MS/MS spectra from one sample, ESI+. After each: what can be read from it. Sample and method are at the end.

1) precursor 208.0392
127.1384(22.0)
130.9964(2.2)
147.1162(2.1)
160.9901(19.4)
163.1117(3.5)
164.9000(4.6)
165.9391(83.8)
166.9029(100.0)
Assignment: Likely inorganic or metal-containing ion. This scan alone may not settle the call. tR 22.2 min.

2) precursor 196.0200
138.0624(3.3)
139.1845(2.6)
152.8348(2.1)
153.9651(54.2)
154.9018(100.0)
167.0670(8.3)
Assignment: Likely inorganic or metal-containing ion. This scan alone may not settle the call. tR 22.2 min.

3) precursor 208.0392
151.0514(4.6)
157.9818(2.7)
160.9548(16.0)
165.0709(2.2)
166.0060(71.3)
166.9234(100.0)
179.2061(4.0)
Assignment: Likely inorganic or metal-containing ion. tR 22.2 min.

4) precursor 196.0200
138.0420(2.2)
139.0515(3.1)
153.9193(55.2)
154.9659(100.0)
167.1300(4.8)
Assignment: Likely inorganic or metal-containing ion. This scan alone may not settle the call. tR 22.2 min.

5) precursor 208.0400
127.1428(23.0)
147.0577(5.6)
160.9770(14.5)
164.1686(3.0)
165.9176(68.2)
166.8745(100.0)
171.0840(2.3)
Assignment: Likely inorganic or metal-containing ion. This scan alone may not settle the call. tR 22.2 min.

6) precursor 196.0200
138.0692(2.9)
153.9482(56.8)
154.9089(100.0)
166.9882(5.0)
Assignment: Likely inorganic or metal-containing ion. This scan alone may not settle the call. tR 22.3 min.

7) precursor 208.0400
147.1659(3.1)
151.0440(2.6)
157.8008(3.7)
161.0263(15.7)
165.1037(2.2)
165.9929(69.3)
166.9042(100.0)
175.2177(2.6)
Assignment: Likely inorganic or metal-containing ion. This scan alone may not settle the call. tR 22.3 min.

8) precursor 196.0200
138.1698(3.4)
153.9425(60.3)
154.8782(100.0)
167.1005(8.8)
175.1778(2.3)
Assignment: Likely inorganic or metal-containing ion. This scan alone may not settle the call. tR 22.3 min.

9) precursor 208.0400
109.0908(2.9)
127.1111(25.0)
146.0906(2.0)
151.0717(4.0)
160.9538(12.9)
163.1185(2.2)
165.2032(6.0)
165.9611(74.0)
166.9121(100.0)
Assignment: Likely inorganic or metal-containing ion. This scan alone may not settle the call. tR 22.3 min.

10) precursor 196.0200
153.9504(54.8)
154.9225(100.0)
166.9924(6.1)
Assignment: Likely inorganic or metal-containing ion. tR 22.3 min.

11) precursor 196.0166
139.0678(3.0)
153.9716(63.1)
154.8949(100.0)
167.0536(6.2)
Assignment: Likely inorganic or metal-containing ion. tR 22.3 min.

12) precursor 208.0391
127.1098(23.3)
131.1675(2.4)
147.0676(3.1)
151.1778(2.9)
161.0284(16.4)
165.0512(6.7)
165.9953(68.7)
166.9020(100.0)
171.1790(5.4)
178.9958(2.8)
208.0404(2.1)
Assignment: Likely inorganic or metal-containing ion. This scan alone may not settle the call. tR 22.3 min.

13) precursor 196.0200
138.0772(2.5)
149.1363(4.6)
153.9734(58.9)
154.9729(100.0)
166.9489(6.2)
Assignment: Likely inorganic or metal-containing ion. This scan alone may not settle the call. tR 22.3 min.

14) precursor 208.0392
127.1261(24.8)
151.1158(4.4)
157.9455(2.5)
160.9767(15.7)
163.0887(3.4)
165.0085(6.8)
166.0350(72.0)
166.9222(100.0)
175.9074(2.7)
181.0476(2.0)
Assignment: Likely inorganic or metal-containing ion. This scan alone may not settle the call. tR 22.3 min.

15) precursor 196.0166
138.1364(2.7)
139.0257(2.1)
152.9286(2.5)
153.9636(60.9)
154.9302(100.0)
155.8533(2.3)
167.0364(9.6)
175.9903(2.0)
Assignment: Likely inorganic or metal-containing ion. This scan alone may not settle the call. tR 22.4 min.

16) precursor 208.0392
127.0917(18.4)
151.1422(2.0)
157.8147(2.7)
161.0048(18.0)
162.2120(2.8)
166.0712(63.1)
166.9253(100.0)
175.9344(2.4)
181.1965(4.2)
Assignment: Likely inorganic or metal-containing ion. This scan alone may not settle the call. tR 22.4 min.

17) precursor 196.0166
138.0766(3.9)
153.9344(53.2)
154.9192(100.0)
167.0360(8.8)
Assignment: Likely inorganic or metal-containing ion. This scan alone may not settle the call. tR 22.4 min.

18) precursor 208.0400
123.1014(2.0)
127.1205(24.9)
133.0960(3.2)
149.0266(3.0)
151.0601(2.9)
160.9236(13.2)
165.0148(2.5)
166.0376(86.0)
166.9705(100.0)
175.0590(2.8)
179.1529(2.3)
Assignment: Likely inorganic or metal-containing ion. This scan alone may not settle the call. tR 22.4 min.

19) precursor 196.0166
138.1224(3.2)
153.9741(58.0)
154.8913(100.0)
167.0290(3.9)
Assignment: Likely inorganic or metal-containing ion. tR 22.4 min.

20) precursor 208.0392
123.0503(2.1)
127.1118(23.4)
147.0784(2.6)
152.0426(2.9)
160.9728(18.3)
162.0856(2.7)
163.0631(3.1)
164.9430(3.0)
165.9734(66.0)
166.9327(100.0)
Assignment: Likely inorganic or metal-containing ion. This scan alone may not settle the call. tR 22.4 min.

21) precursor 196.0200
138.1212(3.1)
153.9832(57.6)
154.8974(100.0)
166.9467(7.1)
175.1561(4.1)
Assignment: Likely inorganic or metal-containing ion. This scan alone may not settle the call. tR 22.4 min.

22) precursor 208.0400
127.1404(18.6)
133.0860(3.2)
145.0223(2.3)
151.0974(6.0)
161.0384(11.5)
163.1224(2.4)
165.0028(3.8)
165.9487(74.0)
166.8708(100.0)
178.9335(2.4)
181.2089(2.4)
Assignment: Likely inorganic or metal-containing ion. This scan alone may not settle the call. tR 22.4 min.

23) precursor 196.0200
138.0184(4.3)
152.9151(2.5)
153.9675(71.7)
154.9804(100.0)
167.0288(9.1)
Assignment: Probably not a sample metabolite as such: calcium adduct ion, CaC11H8O+. tR 22.4 min.

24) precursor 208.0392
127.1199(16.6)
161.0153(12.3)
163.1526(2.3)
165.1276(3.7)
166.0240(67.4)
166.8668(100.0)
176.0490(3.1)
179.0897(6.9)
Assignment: Likely inorganic or metal-containing ion. This scan alone may not settle the call. tR 22.4 min.

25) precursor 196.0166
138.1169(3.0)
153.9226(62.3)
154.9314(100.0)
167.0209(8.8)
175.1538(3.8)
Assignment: Likely inorganic or metal-containing ion. This scan alone may not settle the call. tR 22.5 min.

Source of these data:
Sample origin: Thalassiosira pseudonana
Instrument: Thermo Scientific LTQ FT Ultra
Extract: 90:10 water:acetonitrile
Method: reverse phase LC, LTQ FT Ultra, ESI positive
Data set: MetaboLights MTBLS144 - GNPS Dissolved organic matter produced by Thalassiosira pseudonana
